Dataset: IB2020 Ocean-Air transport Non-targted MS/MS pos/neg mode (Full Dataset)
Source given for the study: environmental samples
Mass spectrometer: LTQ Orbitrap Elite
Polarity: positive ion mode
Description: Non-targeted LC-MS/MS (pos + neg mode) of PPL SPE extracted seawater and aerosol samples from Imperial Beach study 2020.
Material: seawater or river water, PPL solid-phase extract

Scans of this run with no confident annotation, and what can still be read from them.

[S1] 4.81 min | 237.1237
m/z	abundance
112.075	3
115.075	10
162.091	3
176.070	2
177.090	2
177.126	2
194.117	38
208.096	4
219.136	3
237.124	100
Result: Precursor loses HNCO to 194.117. Ranked ion formulas (unconfirmed): C12H17N2O3+ (score 0.66, explains 85%). If right, neutral C12H16N2O3, [M+H]+. Assuming C12H17N2O3+: peaks explained: 208.096 C11H14NO3+, 194.117 C11H16NO2+, 177.090 C11H13O2+, 176.070 C10H10NO2+, 162.091 C10H12NO+, 115.075 C6H11O2+, 112.075 C6H10NO+. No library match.

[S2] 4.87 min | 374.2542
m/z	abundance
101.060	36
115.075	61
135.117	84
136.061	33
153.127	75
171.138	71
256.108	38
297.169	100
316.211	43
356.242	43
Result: Tentative composition C19H36NO6+. Estimated probability 0.80.
Peak formulas, by exact mass: m/z 101.060 C5H9O2+; m/z 115.075 C6H11O2+; m/z 135.117 C10H15+; m/z 153.127 C10H17O+; m/z 171.138 C10H19O2+; m/z 297.169 C16H25O5+ (loss of C3H11NO); m/z 316.211 C16H30NO5+ (loss of C3H6O); m/z 356.242 C19H34NO5+ (loss of H2O)

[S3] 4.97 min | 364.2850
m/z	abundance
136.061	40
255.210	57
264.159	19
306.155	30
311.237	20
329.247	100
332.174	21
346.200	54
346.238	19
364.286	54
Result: Composition C22H38NO3+; not identified further.

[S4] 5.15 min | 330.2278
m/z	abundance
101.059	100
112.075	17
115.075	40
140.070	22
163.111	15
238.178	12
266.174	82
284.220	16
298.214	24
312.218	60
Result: Precursor loses CH2O2 to 284.220. By mass alone: 140.070 C7H10NO2+, 115.075 C6H11O2+, 112.075 C6H10NO+, 101.059 C5H9O2+. Formula: undetermined. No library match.

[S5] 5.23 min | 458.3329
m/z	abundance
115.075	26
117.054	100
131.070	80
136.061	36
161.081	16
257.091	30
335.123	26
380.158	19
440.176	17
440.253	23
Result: By mass alone: 136.061 C5H6N5+, 131.070 C6H11O3+, 117.054 C5H9O3+, 115.075 C6H11O2+. Commonly read as 136.061 (protonated adenine), though other structures fit. Formula: undetermined. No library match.

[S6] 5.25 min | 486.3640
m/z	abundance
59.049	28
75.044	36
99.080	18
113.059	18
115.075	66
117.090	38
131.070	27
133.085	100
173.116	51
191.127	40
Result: Tentative composition C23H52NO9+. Estimated probability 0.65.
Peak formulas, by exact mass: m/z 59.049 C3H7O+; m/z 75.044 C3H7O2+; m/z 99.080 C6H11O+; m/z 113.059 C6H9O2+; m/z 115.075 C6H11O2+; m/z 117.090 C6H13O2+; m/z 131.070 C6H11O3+; m/z 133.085 C6H13O3+; m/z 173.116 C9H17O3+; m/z 191.127 C9H19O4+

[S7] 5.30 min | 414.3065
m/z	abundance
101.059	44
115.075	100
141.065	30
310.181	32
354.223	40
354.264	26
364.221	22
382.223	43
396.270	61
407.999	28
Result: Composition C19H44NO8+; not identified further. A better scan would help confirm this.

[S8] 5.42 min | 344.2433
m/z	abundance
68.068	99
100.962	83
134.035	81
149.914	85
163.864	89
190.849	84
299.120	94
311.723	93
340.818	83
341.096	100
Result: Composition C18H34NO5+; not identified further. A better scan would help confirm this.

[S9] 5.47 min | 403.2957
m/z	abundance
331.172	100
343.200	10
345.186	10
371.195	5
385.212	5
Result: Composition C24H39N2O3+; not identified further. Another ion of the same compound would help confirm this.

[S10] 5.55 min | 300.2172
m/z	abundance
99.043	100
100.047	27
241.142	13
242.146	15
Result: Precursor loses C3H9N to 241.142. Ranked ion formulas (unconfirmed): C16H30NO4+ (score 0.71, explains 50%). If right, neutral C16H29NO4, [M+H]+. Assuming C16H30NO4+: assigned ions: 241.142 C13H21O4+, 99.043 C5H7O2+. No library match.

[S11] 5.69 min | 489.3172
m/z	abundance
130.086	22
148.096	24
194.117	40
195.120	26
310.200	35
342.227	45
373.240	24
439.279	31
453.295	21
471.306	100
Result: Tentative composition C24H45N2O8+. Estimated probability 0.80.
Peak formulas, by exact mass: m/z 130.086 C6H12NO2+; m/z 148.096 C6H14NO3+; m/z 194.117 C11H16NO2+; m/z 310.200 C17H28NO4+; m/z 342.227 C18H32NO5+; m/z 439.279 C23H39N2O6+ (loss of CH6O2); m/z 453.295 C24H41N2O6+ (loss of 2 H2O); m/z 471.306 C24H43N2O7+ (loss of H2O)

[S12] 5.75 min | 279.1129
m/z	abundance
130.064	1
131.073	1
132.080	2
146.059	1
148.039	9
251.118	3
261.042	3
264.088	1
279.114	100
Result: Precursor loses CO to 251.118. By mass alone: 146.059 C9H8NO+, 132.080 C9H10N+, 130.064 C9H8N+. Formula: undetermined. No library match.

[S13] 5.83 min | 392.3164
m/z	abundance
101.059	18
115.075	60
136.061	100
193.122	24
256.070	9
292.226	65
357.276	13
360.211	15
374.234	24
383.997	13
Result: Tentative composition C24H42NO3+. Estimated probability 0.86.
Peak formulas, by exact mass: m/z 101.059 C5H9O2+; m/z 115.075 C6H11O2+; m/z 193.122 C12H17O2+; m/z 292.226 C18H30NO2+

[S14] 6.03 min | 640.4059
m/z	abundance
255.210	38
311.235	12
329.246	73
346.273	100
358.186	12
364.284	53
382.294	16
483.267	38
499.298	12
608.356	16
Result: Tentative composition C34H58NO10+. Estimated probability 0.86.
Peak formulas, by exact mass: m/z 255.210 C19H27+; m/z 311.235 C22H31O+; m/z 329.246 C22H33O2+; m/z 346.273 C22H36NO2+; m/z 358.186 C17H28NO7+; m/z 364.284 C22H38NO3+; m/z 382.294 C22H40NO4+

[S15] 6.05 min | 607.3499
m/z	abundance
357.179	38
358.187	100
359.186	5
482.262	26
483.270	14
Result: Tentative composition C34H47N4O6+. Estimated probability 0.69.
Peak formulas, by exact mass: m/z 357.179 C20H25N2O4+; m/z 358.187 C20H26N2O4+•; m/z 482.262 C27H36N3O5+; m/z 483.270 C27H37N3O5+•
Ranked candidates for C34H46N4O6 [M+H]+: CCC1=C(C)C(Cc2[nH]c(C=C3N=C(CC4NC(=O)C(C)C4CC)C(C)=C3CCC(=O)O)c(CCC(=O)OC)c2C)NC1=O (in silico) (14%); CCC1=C(C)C(Cc2[nH]c(C=C3N=C(CC4NC(=O)C(C)C4CC)C(C)=C3CCC(=O)OC)c(CCC(=O)O)c2C)NC1=O (in silico) (3%); not listed (83%)

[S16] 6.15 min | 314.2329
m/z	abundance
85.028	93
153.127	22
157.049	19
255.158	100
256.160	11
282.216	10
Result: Precursor loses C3H9N to 255.158. Ranked ion formulas (unconfirmed): C17H32NO4+ (score 0.90, explains 82%). Assuming C17H32NO4+: assigned ions: 255.158 C14H23O4+, 157.049 C7H9O4+, 153.127 C10H17O+, 85.028 C4H5O2+. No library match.

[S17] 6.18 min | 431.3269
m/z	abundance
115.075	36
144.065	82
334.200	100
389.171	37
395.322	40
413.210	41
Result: Composition C26H43N2O3+; not identified further. Another ion of the same compound would help confirm this.

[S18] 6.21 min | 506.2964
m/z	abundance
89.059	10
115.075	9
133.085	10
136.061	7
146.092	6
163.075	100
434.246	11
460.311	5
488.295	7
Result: By mass alone: 146.092 C5H12N3O2+, 136.061 C5H6N5+, 115.075 C6H11O2+, 89.059 C4H9O2+. Formula: undetermined. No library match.

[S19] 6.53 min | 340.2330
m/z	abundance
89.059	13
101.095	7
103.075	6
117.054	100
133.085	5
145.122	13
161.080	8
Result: Likely CCCCOCCOCCOCCOCCOCC(=O)OC (C15H30O7, [M+NH4]+). Class: Carboxylic acids and derivatives. Estimated probability 0.73.
Peak formulas, by exact mass: m/z 89.059 C4H9O2+; m/z 101.095 C6H13O+ from *CCOCCCC; m/z 103.075 C5H11O2+; m/z 117.054 C5H9O3+ from *CCOCC(=O)OC; m/z 133.085 C6H13O3+; m/z 145.122 C8H17O2+ from *CCOCCOCCCC; m/z 161.080 C7H13O4+ from *CCOCCOCC(=O)OC
Ranked candidates for C15H30O7 [M+NH4]+: CCCCOCCOCCOCCOCCOCC(=O)OC (73%); not listed (27%)

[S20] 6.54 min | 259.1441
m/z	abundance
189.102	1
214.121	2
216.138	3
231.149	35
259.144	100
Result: Tentative composition C15H19N2O2+. Estimated probability 0.73.
Peak formulas, by exact mass: m/z 189.102 C11H13N2O+ (loss of C4H6O); m/z 214.121 C14H16NO+ (loss of CH3NO); m/z 216.138 C14H18NO+ (loss of HNCO); m/z 231.149 C14H19N2O+ (loss of CO); m/z 259.144 C15H19N2O2+ (precursor)

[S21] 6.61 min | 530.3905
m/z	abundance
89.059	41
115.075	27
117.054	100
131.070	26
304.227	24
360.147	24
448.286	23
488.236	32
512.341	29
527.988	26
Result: Composition C25H56NO10+; not identified further. A better scan would help confirm this.

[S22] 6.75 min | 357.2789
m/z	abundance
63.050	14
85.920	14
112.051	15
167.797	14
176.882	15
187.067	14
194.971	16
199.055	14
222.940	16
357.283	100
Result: Tentative composition C24H37O2+. Another ion of the same compound would help confirm this.

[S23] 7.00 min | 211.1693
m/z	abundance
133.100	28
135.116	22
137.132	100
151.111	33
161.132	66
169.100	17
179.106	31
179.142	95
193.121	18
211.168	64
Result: Tentatively the lipid FA 12:2 methyl ester (C13H22O2, [M+H]+). Estimated probability 0.50.
Peak formulas, by exact mass: m/z 133.100 C10H13+ (loss of C3H10O2); m/z 135.116 C10H15+ (loss of C3H8O2); m/z 137.132 C10H17+ (loss of C3H6O2); m/z 151.111 C10H15O+ (loss of C3H8O); m/z 161.132 C12H17+ (loss of CH6O2); m/z 179.142 C12H19O+ (loss of CH4O); m/z 211.168 C13H23O2+ (precursor)

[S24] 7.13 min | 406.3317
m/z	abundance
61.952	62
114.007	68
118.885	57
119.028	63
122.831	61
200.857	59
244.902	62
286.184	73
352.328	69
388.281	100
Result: Tentative composition C25H44NO3+.

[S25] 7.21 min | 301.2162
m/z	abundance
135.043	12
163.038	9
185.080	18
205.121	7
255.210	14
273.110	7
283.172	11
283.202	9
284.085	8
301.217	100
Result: Composition C20H29O2+; not identified further. Estimated probability 0.97.
Peak formulas, by exact mass: m/z 135.043 C8H7O2+; m/z 205.121 C13H17O2+ (loss of C7H12); m/z 255.210 C19H27+ (loss of CH2O2); m/z 301.217 C20H29O2+ (precursor)

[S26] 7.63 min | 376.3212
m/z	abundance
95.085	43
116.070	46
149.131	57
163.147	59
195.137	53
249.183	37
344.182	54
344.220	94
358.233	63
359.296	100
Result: Tentative composition C24H42NO2+.

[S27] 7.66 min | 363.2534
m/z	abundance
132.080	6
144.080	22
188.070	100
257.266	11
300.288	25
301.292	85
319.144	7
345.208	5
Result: By mass alone: 144.080 C10H10N+, 132.080 C9H10N+. Formula: undetermined. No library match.

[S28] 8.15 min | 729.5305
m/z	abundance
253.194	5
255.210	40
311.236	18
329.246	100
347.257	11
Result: Tentative composition C44H73O8+. Class: Steroids and steroid derivatives. Estimated probability 0.78.
Peak formulas, by exact mass: m/z 253.194 C19H25+; m/z 255.210 C19H27+; m/z 311.236 C22H31O+; m/z 329.246 C22H33O2+; m/z 347.257 C22H35O3+
Ranked candidates for C22H36O4 [2M+H]+: Bis-nor-chenodeoxycholic-acid, CC(C(=O)O)C1CCC2C3C(O)CC4CC(O)CCC4(C)C3CCC12C (25%); Dinordeoxycholic acid, CC(C(=O)O)C1CCC2C3CCC4CC(O)CCC4(C)C3CC(O)C12C (9%); CC1CC2C(C(O)CC3CC(O)CCC32C)C2CCC(C(C)C(=O)O)C12 (3%); not listed (63%)

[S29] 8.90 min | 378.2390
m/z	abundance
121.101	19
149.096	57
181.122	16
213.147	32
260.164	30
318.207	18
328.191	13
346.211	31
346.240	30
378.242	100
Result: Precursor loses CH4O to 346.211. By mass alone: 149.096 C10H13O+, 121.101 C9H13+. Ranked ion formulas (unconfirmed): C20H32N3O4+ (score 0.38, explains 55%). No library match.

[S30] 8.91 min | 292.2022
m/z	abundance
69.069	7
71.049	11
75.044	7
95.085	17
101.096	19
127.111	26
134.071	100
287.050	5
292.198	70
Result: Tentative composition C16H26N3O2+. Estimated probability 0.85.
Peak formulas, by exact mass: m/z 69.069 C5H9+; m/z 71.049 C4H7O+; m/z 75.044 C3H7O2+; m/z 95.085 C7H11+; m/z 101.096 C6H13O+; m/z 127.111 C8H15O+; m/z 134.071 C7H8N3+; m/z 292.198 C16H26N3O2+ (precursor)

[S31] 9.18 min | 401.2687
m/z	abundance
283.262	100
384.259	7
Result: Composition C25H37O4+; not identified further. A better scan would help confirm this.

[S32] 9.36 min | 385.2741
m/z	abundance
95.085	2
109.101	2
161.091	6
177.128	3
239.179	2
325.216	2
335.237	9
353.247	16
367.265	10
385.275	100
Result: Precursor loses CH4O to 353.247. By mass alone: 161.091 C6H13N2O3+, 109.101 C8H13+, 95.085 C7H11+. Formula: undetermined. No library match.

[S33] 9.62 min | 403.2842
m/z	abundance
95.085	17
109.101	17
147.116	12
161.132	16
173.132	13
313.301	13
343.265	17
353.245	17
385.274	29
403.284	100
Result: Composition C25H39O4+; not identified further. Estimated probability 0.99.
Peak formulas, by exact mass: m/z 95.085 C7H11+; m/z 109.101 C8H13+; m/z 147.116 C11H15+; m/z 161.132 C12H17+; m/z 173.132 C13H17+; m/z 403.284 C25H39O4+ (precursor)

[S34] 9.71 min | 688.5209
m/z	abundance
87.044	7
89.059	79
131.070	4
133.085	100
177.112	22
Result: C34H74NO12+; most likely C34H70O12 as [M+NH4]+. No structure assigned. Class: Organooxygen compounds. Estimated probability 0.86.
Peak formulas, by exact mass: m/z 87.044 C4H7O2+; m/z 89.059 C4H9O2+; m/z 131.070 C6H11O3+; m/z 133.085 C6H13O3+; m/z 177.112 C8H17O4+
Ranked candidates for C34H70O12 [M+NH4]+: CCCCCCCCCCCCOCCOCCOCCOCCOCCOCCOCCOCCOCCOCCOCCO (36%); CCCCCCCCCCC(C)OCCOCCOCCOCCOCCOCCOCCOCCOCCOCCOCCO (in silico) (4%); not listed (60%)
